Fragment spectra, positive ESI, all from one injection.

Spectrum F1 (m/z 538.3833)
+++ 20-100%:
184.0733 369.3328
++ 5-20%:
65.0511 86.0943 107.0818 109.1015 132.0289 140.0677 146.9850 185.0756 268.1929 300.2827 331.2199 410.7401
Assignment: Ion C27H57NO7P+, likely [M+H]+ of C27H56NO7P; structure open. A better scan would help confirm this. Elutes at 269 s.
Peak assignments: 184.0733 C5H15NO4P+ | 132.0289 C4H6NO4+ | 109.1015 C8H13+

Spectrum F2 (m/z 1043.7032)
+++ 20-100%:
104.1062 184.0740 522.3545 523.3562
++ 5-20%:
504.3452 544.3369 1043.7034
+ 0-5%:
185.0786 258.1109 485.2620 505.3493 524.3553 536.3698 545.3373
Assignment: Ion formula C52H105N2O14P2+; adduct and structure open. Much of the strong signal is not assigned to this ion. Elutes at 228 s.

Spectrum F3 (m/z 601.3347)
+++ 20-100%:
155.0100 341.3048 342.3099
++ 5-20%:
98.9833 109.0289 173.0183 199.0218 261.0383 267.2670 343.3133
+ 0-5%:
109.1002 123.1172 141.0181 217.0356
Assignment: Probably LPI 18:0, C27H53O12P, as [M+H]+. Elutes at 229 s.
Peak assignments: 341.3048 C21H41O3+ | 267.2670 C18H35O+ | 261.0383 C13H9O6+ | 155.0100 C3H8O5P+ | 141.0181 C6H5O4+ | 123.1172 C9H15+ | 109.1002 C8H13+ | 109.0289 C6H5O2+ | 98.9833 H4O4P+

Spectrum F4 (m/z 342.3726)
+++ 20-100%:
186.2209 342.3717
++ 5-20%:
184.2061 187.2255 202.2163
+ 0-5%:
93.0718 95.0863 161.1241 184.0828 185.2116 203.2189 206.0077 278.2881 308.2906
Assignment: Tentative composition C22H48NO+. A better scan would help confirm this. Elutes at 200 s.
Peak assignments: 342.3717 precursor | 202.2163 C12H28NO+ (C10H20 lost) | 186.2209 C12H28N+ (C10H20O lost) | 184.2061 C12H26N+ (C10H22O lost) | 95.0863 C7H11+

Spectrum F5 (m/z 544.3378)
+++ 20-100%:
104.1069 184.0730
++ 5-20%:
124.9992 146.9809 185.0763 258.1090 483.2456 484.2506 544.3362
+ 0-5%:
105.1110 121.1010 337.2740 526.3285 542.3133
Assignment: Probably LPC 20:4, C28H50NO7P, as [M+H]+. Elutes at 206 s.
Peak assignments: 544.3362 precursor | 337.2740 C21H37O3+ | 258.1090 C8H21NO6P+ | 184.0730 C5H15NO4P+ | 124.9992 C2H6O4P+ | 104.1069 C5H14NO+

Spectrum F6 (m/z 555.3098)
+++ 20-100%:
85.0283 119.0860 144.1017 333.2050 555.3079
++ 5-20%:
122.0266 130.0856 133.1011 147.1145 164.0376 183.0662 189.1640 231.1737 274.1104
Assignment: Tentative composition C28H47N2O7S+. A better scan would help confirm this. Elutes at 161 s.
Peak assignments: 555.3079 precursor | 333.2050 C20H29O4+ | 274.1104 C12H20NO4S+ | 231.1737 C16H23O+ | 189.1640 C14H21+ | 164.0376 C5H10NO3S+ | 144.1017 C7H14NO2+ | 133.1011 C10H13+ | 130.0856 C6H12NO2+ | 122.0266 C3H8NO2S+ | 119.0860 C9H11+ | 85.0283 C4H5O2+

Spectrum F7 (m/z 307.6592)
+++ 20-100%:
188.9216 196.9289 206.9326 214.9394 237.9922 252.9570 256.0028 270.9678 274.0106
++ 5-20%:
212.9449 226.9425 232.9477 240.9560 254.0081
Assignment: Not annotated. Elutes at 259 s.

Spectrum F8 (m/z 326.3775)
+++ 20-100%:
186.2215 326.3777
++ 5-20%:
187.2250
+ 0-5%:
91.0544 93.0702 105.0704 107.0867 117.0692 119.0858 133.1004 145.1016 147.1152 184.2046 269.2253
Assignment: [M]+ of C22H48N; a weak lead is Didecyl-dimethylammonium, CCCCCCCCCC[N+](C)(C)CCCCCCCCCC or something close to it. Class: Organonitrogen compounds. Elutes at 329 s.
Possible structures for C22H48N [M]+ (probability): Didecyl-dimethylammonium, CCCCCCCCCC[N+](C)(C)CCCCCCCCCC, p=0.58 | not listed, p=0.42
Peak assignments: 326.3777 precursor | 186.2215 C12H28N+ (C10H20 lost)

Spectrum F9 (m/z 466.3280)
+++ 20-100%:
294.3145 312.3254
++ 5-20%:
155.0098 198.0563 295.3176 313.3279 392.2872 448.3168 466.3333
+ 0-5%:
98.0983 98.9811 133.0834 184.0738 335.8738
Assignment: A weak lead: LPE O-18:1, C23H48NO6P, [M+H]+. A better scan would help confirm this. Elutes at 268 s.
Peak assignments: 466.3333 precursor | 448.3168 C23H47NO5P+ (H2O lost) | 312.3254 C20H42NO+ (C3H7O5P lost) | 294.3145 C20H40N+ (C3H9O6P lost) | 155.0098 C3H8O5P+

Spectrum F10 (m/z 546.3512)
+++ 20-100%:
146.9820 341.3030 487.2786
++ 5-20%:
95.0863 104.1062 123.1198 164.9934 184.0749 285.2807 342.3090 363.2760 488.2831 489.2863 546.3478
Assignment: Ion C26H54NNaO7P+, likely [M+Na]+ of C26H54NO7P; structure open. Class: Glycerophospholipids. Elutes at 252 s.
Peak assignments: 546.3478 precursor | 487.2786 C23H45NaO7P+ (C3H9N lost) | 184.0749 C12H10NO+ | 146.9820 C2H5NaO4P+ | 104.1062 C5H14NO+ | 95.0863 C7H11+

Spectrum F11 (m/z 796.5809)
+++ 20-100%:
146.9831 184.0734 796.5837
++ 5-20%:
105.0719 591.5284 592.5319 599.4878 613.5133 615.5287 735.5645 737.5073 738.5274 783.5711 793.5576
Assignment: Tentative composition C45H83NO8P+. Elutes at 378 s.
Peak assignments: 796.5837 precursor | 592.5319 C37H70NO4+ | 184.0734 C5H15NO4P+ | 146.9831 C4H4O4P+

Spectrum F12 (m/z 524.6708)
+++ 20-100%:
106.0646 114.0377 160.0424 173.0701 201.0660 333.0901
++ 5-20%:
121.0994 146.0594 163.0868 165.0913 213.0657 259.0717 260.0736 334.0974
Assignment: Low-mass fragments fit 165.0913 C10H13O2+, 106.0646 C7H8N+. Elutes at 154 s.

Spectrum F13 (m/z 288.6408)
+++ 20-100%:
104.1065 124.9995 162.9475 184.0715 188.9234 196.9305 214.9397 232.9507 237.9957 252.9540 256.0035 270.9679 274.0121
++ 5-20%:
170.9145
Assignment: No confident match or formula. Elutes at 227 s.

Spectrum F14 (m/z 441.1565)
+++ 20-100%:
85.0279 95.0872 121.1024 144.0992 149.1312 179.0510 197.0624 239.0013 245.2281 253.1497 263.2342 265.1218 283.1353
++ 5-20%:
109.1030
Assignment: Tentative composition C21H29O8S+. Elutes at 176 s.

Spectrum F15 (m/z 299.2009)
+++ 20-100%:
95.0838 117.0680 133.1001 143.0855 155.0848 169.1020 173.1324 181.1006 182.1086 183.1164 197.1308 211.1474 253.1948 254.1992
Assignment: Ion formula C20H27O2+; adduct and structure open. A better scan would help confirm this. Elutes at 166 s.
Possible structures for C20H28O3 [M+H-H2O]+ (probability): CC(C)c1ccc2c(c1)C(O)CC1C(C)(C(=O)O)CCCC21C, p=0.30 | CC(C)(O)c1ccc2c(c1)CCC1C(C)(C(=O)O)CCCC21C, p=0.04 | not listed, p=0.66
Peak assignments: 253.1948 C19H25+ (CH2O2 lost) | 211.1474 C16H19+ (C4H8O2 lost) | 183.1164 C14H15+ (C6H12O2 lost) | 182.1086 C14H14+• | 181.1006 C14H13+ (C6H14O2 lost) | 173.1324 C13H17+ (C7H10O2 lost) | 155.0848 C12H11+ (C8H16O2 lost) | 143.0855 C11H11+ (C9H16O2 lost) | 133.1001 C10H13+ (C10H14O2 lost)

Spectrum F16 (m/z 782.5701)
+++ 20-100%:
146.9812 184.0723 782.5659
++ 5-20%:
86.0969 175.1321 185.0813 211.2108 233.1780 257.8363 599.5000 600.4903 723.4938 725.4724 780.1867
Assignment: Ion C44H81NO8P+, likely [M+H]+ of C44H80NO8P; structure open. Class: Glycerophospholipids. Elutes at 433 s.
Peak assignments: 782.5659 precursor | 723.4938 C41H72O8P+ (C3H9N lost) | 599.5000 C39H67O4+ (C5H14NO4P lost) | 185.0813 C9H13O4+ | 184.0723 C5H15NO4P+ | 175.1321 C9H19O3+ | 86.0969 C5H12N+

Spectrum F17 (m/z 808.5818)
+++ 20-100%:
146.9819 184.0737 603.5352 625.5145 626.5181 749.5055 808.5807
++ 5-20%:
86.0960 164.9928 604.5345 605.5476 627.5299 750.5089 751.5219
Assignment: Ion formula C44H84NNaO8P+; adduct and structure open. Elutes at 375 s.
Peak assignments: 808.5807 precursor | 751.5219 C41H77NaO8P+ (C3H7N lost) | 749.5055 C41H75NaO8P+ (C3H9N lost) | 627.5299 C39H72NaO4+ (C5H12NO4P lost) | 603.5352 C39H71O4+ | 164.9928 C2H7NaO5P+ | 146.9819 C2H5NaO4P+ | 86.0960 C5H12N+

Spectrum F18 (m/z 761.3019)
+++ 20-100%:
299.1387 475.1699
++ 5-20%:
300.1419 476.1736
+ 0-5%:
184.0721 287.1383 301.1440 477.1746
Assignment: [M+H]+ of C39H44N4O12; a weak lead is Bilirubin glucuronide, C=CC1=C(C)C(=Cc2[nH]c(Cc3[nH]c(C=C4NC(=O)C(C)=C4C=C)c(C)c3CCC(=O)O)c(CCC(=O)OC3OC(C(=O)O)C(O)C(O)C3O)c2C)NC1=O or something close to it. Class: Tetrapyrroles and derivatives. Elutes at 164 s.
Possible structures for C39H44N4O12 [M+H]+ (probability): Bilirubin glucuronide, C=CC1=C(C)C(=Cc2[nH]c(Cc3[nH]c(C=C4NC(=O)C(C)=C4C=C)c(C)c3CCC(=O)O)c(CCC(=O)OC3OC(C(=O)O)C(O)C(O)C3O)c2C)NC1=O, p=0.23 | mono(glucosyluronic acid)bilirubin, C=CC1=C(C)C(=Cc2[nH]c(Cc3[nH]c(C=C4NC(=O)C(C)=C4C=C)c(C)c3CCC(=O)OC3OC(C(=O)O)C(O)C(O)C3O)c(CCC(=O)O)c2C)NC1=O, p=0.21 | C=CC1=C(C)C(=Cc2[nH]c(Cc3[nH]c(C=C4NC(=O)C(C)=C4C=C)c(C)c3CCC(=O)O)c(CCC(=O)OC3C(O)C(O)OC(C(=O)O)C3O)c2C)NC1=O, p=0.03 | C=CC1=C(C)C(=Cc2[nH]c(Cc3[nH]c(C=C4NC(=O)C(C)=C4C=C)c(C)c3CCC(=O)O)c(CCC(=O)OC3C(O)OC(C(=O)O)C(O)C3O)c2C)NC1=O, p=0.03 | not listed, p=0.50
Peak assignments: 475.1699 C23H27N2O9+ | 299.1387 C17H19N2O3+

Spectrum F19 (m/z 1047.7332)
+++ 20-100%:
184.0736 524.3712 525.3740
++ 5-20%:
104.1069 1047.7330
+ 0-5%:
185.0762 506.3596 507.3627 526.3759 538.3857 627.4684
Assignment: Ion formula C52H109N2O14P2+; adduct and structure open. Much of the strong signal is not assigned to this ion. Elutes at 259 s.

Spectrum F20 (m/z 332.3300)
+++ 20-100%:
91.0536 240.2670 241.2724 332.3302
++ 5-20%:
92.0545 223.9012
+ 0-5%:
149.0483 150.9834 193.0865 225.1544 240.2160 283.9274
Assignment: Ion formula C23H42N+; adduct and structure open. A better scan would help confirm this. Elutes at 297 s.

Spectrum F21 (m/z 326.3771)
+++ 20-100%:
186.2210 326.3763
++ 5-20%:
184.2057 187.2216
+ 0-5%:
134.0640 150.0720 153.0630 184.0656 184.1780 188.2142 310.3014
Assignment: [M]+ of C22H48N; a weak lead is Didecyl-dimethylammonium, CCCCCCCCCC[N+](C)(C)CCCCCCCCCC or something close to it. Class: Organonitrogen compounds. A better scan would help confirm this. Elutes at 361 s.
Possible structures for C22H48N [M]+ (probability): Didecyl-dimethylammonium, CCCCCCCCCC[N+](C)(C)CCCCCCCCCC, p=0.52 | decyl-dimethyl-(8-methylnonyl)azanium, CCCCCCCCCC[N+](C)(C)CCCCCCCC(C)C, p=0.04 | not listed, p=0.44
Peak assignments: 326.3763 precursor | 186.2210 C12H28N+ (C10H20 lost) | 184.2057 C12H26N+ (C10H22 lost)

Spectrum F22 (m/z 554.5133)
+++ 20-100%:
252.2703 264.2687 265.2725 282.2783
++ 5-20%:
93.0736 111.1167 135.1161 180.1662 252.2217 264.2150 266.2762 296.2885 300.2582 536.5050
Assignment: Probably Cer 34:1;O3, C34H67NO4, as [M+H]+. Elutes at 413 s.
Peak assignments: 536.5050 C34H66NO3+ (H2O lost) | 282.2783 C18H36NO+ | 264.2687 C18H34N+ | 135.1161 C10H15+ | 111.1167 C8H15+

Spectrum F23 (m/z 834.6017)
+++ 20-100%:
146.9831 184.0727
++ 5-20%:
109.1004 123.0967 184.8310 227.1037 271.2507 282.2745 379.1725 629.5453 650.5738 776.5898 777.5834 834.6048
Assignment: Probably PC 40:6, C48H84NO8P, as [M+H]+. Elutes at 394 s.
Peak assignments: 834.6048 precursor | 650.5738 C40H76NO5+ (C8H9O3P lost) | 227.1037 C8H20O5P+ | 184.0727 C5H15NO4P+ | 146.9831 C4H4O4P+ | 109.1004 C8H13+

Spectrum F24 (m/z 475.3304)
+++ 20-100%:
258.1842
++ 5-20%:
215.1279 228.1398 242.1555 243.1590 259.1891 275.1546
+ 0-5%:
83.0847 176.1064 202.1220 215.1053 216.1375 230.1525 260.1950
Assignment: Tentative composition C31H43N2O2+. A better scan would help confirm this. Elutes at 403 s.
Peak assignments: 275.1546 C19H19N2+ | 258.1842 C17H24NO+ | 216.1375 C14H18NO+ | 202.1220 C13H16NO+ | 176.1064 C11H14NO+

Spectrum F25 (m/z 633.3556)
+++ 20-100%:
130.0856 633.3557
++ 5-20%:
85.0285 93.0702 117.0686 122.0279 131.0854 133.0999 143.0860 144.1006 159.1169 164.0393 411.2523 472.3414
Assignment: Low-mass fragments fit 159.1169 C12H15+, 143.0860 C11H11+, 131.0854 C10H11+, 93.0702 C7H9+, 85.0285 C4H5O2+. Elutes at 194 s.

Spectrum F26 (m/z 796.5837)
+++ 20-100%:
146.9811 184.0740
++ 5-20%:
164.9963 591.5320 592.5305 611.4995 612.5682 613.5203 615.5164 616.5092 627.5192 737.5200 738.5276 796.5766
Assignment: Tentative composition C45H83NO8P+. Elutes at 367 s.
Peak assignments: 796.5766 precursor | 616.5092 C42H66NO2+ (C3H17O6P lost) | 613.5203 C40H69O4+ (C5H14NO4P lost) | 611.4995 C33H72O7P+ (C12H11NO lost) | 592.5305 C37H70NO4+ | 591.5320 C38H71O4+ | 184.0740 C5H15NO4P+

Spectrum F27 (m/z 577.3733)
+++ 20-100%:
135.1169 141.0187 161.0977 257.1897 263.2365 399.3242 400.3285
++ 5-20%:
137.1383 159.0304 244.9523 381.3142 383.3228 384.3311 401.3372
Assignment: Tentative composition C33H53O8+. Elutes at 211 s.

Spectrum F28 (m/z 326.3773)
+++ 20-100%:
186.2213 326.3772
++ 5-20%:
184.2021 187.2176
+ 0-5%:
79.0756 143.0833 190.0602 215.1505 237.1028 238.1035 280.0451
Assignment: [M]+ of C22H48N; a weak lead is Didecyl-dimethylammonium, CCCCCCCCCC[N+](C)(C)CCCCCCCCCC or something close to it. Class: Organonitrogen compounds. Elutes at 366 s.
Possible structures for C22H48N [M]+ (probability): Didecyl-dimethylammonium, CCCCCCCCCC[N+](C)(C)CCCCCCCCCC, p=0.59 | not listed, p=0.41
Peak assignments: 326.3772 precursor | 186.2213 C12H28N+ (C10H20 lost)

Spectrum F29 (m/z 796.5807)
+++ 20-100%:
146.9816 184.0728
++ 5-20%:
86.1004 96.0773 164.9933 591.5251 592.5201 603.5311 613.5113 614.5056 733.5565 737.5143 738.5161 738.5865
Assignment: Tentative composition C45H83NO8P+. Elutes at 369 s.
Peak assignments: 184.0728 C5H15NO4P+

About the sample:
Source: Mus musculus
MS platform: impact
Material: feces
Genotype: ApoE knockout
Project: ApoE-Knockout Mice Hypoxia Antibiotics
Repository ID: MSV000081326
